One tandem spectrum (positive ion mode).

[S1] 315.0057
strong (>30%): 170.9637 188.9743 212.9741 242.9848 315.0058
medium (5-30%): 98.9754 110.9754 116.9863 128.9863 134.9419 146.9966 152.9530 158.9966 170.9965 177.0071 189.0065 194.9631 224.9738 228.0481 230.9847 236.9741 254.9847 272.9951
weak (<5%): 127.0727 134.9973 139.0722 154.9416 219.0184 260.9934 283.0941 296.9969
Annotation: Likely inorganic or metal-containing ion. Observed at 0.4 min.

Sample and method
Organism listed for the study: Homo sapiens
Mass spectrometer: Q Exactive
Material: surface swab
Extract: ethanol
Setting: house
Study: Homechem LCMS data
Tags: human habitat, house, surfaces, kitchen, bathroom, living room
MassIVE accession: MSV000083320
